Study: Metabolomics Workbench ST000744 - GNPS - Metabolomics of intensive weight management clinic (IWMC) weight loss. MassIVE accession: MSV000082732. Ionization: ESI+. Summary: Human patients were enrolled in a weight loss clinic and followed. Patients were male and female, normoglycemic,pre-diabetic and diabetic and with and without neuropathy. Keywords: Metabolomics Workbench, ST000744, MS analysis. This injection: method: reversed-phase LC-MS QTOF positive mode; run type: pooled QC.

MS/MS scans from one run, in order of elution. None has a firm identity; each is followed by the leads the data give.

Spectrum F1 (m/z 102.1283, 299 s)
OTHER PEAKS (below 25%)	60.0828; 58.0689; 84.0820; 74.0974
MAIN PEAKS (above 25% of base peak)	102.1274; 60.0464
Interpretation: Best ion formula, uncertain: C6H16N+.

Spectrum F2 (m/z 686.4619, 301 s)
OTHER PEAKS (below 25%)	149.0233 [C8H5O3+]; 686.4692 [C40H64NO8+ (precursor)]; 205.0844; 645.3160; 167.0317; 645.2897; 296.1813; 261.1431
MAIN PEAKS (above 25% of base peak)	391.2843 [C24H39O4+]; 279.1601 [C16H23O4+]
Interpretation: Best ion formula, uncertain: C40H64NO8+. Another ion of the same compound would help confirm this. Confidence 0.65.

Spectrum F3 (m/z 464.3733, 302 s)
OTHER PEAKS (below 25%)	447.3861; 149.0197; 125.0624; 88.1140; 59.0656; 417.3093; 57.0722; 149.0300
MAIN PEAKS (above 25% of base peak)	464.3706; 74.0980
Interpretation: Best ion formula, uncertain: C28H50NO4+. This scan alone may not settle the call.

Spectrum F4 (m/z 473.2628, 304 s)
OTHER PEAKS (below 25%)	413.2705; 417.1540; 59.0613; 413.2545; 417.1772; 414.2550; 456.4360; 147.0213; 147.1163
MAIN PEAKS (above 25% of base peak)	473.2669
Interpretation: Fragments with one fitting formula: 147.1163 C11H15+, 59.0613 C2H7N2+.

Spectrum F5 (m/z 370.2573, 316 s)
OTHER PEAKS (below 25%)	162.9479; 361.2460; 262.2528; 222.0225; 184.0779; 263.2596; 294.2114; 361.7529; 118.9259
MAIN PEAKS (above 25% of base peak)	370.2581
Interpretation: No confident match or formula.

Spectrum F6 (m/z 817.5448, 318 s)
OTHER PEAKS (below 25%)	782.5097 [C48H68N3O6+ (loss of H2O + NH3)]; 688.3928 [C40H54N3O7+]; 632.3303 [C36H46N3O7+]; 744.4670 [C45H64N2O7+•]; 346.1761 [C18H24N3O4+]; 217.1580 [C15H21O+]; 759.5807
MAIN PEAKS (above 25% of base peak)	817.5484 [C48H73N4O7+ (precursor)]; 219.1744 [C15H23O+]; 564.3444 [C33H46N3O5+]
Interpretation: Likely formula C48H69N3O7 ([M+NH4]+, ion C48H73N4O7+). Class: Benzene and substituted derivatives. Confidence 0.74.
Candidates for C48H69N3O7 [M+NH4]+, with the chance of each: CC(C)(C)c1cc(Cn2c(=O)n(Cc3cc(C(C)(C)C)c(O)c(C(C)(C)C)c3)c(=O)n(C(O)c3cc(C(C)(C)C)c(O)c(C(C)(C)C)c3)c2=O)cc(C(C)(C)C)c1O (in silico), p=12% | CC(C)(C)c1cc(Cn2c(=O)n(Cc3cc(C(C)(C)C)c(O)c(C(C)(C)C)c3)c(=O)n(Cc3cc(C(C)(C)C)c(O)c(C(C)(C)CO)c3)c2=O)cc(C(C)(C)C)c1O (in silico), p=4% | not listed, p=84%

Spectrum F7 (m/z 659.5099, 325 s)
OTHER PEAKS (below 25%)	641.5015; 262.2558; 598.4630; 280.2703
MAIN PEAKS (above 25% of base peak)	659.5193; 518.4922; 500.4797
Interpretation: Precursor loses H2O to 641.5015, C2H8NO4P to 518.4922.

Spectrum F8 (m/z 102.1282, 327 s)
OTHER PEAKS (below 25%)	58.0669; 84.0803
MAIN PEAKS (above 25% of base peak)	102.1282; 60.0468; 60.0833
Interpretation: Best ion formula, uncertain: C6H16N+.
